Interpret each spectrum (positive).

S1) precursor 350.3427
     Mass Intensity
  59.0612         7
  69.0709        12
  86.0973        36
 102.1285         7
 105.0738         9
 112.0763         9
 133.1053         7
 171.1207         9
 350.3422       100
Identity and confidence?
C23H44NO+; most likely C23H43NO as [M+H]+. No structure assigned. Estimated probability 0.89. Eluted at 12.6 min.
Assigned peaks: 69.0709 C5H9+ | 86.0973 C5H12N+ | 102.1285 C6H16N+ | 112.0763 C6H10NO+ | 350.3422 precursor

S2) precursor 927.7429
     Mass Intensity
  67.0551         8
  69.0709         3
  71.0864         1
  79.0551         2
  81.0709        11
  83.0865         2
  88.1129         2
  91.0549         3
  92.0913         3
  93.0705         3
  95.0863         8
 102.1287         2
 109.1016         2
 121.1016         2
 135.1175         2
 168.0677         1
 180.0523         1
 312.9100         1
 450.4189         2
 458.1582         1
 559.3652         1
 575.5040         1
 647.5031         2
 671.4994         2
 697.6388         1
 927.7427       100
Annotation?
Best ion formula, uncertain: C59H100NaO6+. Eluted at 12.9 min.
Assigned peaks: 67.0551 C5H7+ | 69.0709 C5H9+ | 71.0864 C5H11+ | 79.0551 C6H7+ | 81.0709 C6H9+ | 83.0865 C6H11+ | 91.0549 C7H7+ | 93.0705 C7H9+ | 95.0863 C7H11+ | 109.1016 C8H13+ | 121.1016 C9H13+ | 135.1175 C10H15+ | 575.5040 C35H68NaO4+ | 647.5031 C41H68NaO4+ | 697.6388 C43H85O6+ | 927.7427 precursor

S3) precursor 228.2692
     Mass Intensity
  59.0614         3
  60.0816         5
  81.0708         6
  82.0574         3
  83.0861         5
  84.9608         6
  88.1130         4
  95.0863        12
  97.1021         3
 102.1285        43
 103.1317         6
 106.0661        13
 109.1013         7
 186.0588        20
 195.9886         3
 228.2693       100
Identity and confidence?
The ion is C15H34N+. Eluted at 12.2 min.

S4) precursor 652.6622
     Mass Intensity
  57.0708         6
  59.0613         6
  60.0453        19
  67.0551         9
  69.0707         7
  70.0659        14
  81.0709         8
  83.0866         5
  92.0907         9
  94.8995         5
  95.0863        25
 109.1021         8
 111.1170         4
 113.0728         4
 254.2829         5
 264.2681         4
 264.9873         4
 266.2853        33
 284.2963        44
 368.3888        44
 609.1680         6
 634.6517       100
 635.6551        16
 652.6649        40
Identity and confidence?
Probably Cer 42:0;O2, C42H85NO3, as [M+H]+. Estimated probability 0.71. Eluted at 12.2 min.
Assigned peaks: 57.0708 C4H9+ | 60.0453 C2H6NO+ | 67.0551 C5H7+ | 69.0707 C5H9+ | 70.0659 C4H8N+ | 81.0709 C6H9+ | 83.0866 C6H11+ | 95.0863 C7H11+ | 109.1021 C8H13+ | 266.2853 C18H36N+ | 284.2963 C18H38NO+ | 634.6517 C42H84NO2+ (loss of H2O) | 652.6649 precursor

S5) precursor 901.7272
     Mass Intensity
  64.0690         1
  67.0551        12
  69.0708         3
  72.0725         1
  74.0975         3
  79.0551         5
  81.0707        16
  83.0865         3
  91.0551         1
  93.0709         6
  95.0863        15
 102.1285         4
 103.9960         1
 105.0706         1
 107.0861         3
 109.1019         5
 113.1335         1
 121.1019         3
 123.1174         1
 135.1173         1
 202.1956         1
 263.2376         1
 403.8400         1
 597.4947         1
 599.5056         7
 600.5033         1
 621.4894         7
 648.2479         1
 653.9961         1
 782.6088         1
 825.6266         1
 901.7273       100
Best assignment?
Best ion formula, uncertain: C57H98NaO6+. Eluted at 12.7 min.
Assigned peaks: 67.0551 C5H7+ | 69.0708 C5H9+ | 79.0551 C6H7+ | 81.0707 C6H9+ | 83.0865 C6H11+ | 91.0551 C7H7+ | 93.0709 C7H9+ | 95.0863 C7H11+ | 105.0706 C8H9+ | 107.0861 C8H11+ | 109.1019 C8H13+ | 113.1335 C8H17+ | 121.1019 C9H13+ | 123.1174 C9H15+ | 135.1173 C10H15+ | 263.2376 C18H31O+ | 901.7273 precursor

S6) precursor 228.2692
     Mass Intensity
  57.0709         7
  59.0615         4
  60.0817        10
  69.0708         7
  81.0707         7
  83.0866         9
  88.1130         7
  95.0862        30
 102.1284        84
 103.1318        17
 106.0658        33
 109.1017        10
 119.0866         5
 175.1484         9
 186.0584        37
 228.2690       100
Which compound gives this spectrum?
The ion is C15H34N+. Eluted at 14.2 min.

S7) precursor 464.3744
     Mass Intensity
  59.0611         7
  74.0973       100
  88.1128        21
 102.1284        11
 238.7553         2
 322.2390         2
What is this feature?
The ion is C28H50NO4+. This scan alone may not settle the call. Estimated probability 0.95. Eluted at 14.5 min.
Assigned peaks: 74.0973 C4H12N+ | 88.1128 C5H14N+ | 102.1284 C6H16N+

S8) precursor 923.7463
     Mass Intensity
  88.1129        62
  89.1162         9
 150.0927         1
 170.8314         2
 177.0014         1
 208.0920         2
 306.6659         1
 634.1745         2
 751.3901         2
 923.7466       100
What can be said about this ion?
The ion is C57H104KO6+. Another ion of the same compound would help confirm this. Eluted at 13.5 min.

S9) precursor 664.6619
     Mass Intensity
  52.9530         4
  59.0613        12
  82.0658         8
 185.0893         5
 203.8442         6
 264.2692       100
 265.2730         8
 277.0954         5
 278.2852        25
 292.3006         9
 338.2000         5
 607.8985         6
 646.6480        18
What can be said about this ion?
A weak lead: Cer 43:1;O2, C43H85NO3, [M+H]+. This scan alone may not settle the call. Estimated probability 0.64. Eluted at 12.2 min.
Assigned peaks: 82.0658 C5H8N+ | 264.2692 C18H34N+ | 278.2852 C19H36N+ | 292.3006 C20H38N+

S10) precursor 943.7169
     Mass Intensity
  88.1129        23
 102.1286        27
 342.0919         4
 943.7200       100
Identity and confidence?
The ion is C59H100KO6+. Another ion of the same compound would help confirm this. Eluted at 12.9 min.

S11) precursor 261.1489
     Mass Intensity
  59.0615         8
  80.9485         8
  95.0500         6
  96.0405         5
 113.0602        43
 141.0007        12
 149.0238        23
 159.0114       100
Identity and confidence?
Low-mass fragments fit 113.0602 C6H9O2+, 95.0500 C6H7O+. No confident formula. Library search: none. Eluted at 14.5 min.

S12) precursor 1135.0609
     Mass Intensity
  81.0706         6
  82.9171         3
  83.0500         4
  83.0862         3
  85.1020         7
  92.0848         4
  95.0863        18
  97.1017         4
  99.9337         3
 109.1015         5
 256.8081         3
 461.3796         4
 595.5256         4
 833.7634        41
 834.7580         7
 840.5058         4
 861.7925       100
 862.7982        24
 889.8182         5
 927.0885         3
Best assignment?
Low-mass fragments fit 95.0863 C7H11+, 85.1020 C6H13+, 81.0706 C6H9+. No confident formula. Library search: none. Eluted at 14.8 min.

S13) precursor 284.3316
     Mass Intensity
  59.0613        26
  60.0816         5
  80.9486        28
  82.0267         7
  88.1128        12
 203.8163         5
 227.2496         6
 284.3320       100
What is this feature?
The ion is C19H42N+. Eluted at 14.9 min.

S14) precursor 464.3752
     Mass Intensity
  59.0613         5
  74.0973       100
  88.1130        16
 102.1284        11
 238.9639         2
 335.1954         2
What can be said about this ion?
Best ion formula, uncertain: C28H50NO4+. Estimated probability 0.85. Eluted at 15.1 min.
Assigned peaks: 74.0973 C4H12N+ | 88.1130 C5H14N+ | 102.1284 C6H16N+

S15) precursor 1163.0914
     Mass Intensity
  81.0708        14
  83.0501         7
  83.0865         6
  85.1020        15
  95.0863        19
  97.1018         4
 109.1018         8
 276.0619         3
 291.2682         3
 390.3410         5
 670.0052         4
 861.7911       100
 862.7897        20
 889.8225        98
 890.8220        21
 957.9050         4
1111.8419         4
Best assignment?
Best ion formula, uncertain: C73H144NO8+. Eluted at 15.0 min.

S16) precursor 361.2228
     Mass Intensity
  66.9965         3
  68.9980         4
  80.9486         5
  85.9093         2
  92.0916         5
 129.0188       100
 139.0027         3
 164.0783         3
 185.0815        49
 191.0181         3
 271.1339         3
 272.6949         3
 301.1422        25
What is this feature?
Likely Tributyl citrate, CCCCOC(=O)CC(O)(CC(=O)OCCCC)C(=O)OCCCC (C18H32O7, [M+H]+). Class: Carboxylic acids and derivatives. Estimated probability 0.86. Eluted at 12.4 min.
Assigned peaks: 68.9980 C3HO2+ | 129.0188 C5H5O4+ | 185.0815 C9H13O4+
Candidates for C18H32O7 [M+H]+, with the chance of each: Tributyl citrate, CCCCOC(=O)CC(O)(CC(=O)OCCCC)C(=O)OCCCC: 0.86 | tris(2-methylpropyl) 2-hydroxypropane-1,2,3-tricarboxylate, CC(C)COC(=O)CC(O)(CC(=O)OCC(C)C)C(=O)OCC(C)C: 0.04 | other: 0.10

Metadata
Organism: Homo sapiens
Preparation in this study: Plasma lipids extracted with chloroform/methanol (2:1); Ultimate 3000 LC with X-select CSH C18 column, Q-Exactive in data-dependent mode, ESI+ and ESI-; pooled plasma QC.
Method: positive mode (ESI+)
Material: plasma
Extract: chloroform/methanol (2:1)
Project: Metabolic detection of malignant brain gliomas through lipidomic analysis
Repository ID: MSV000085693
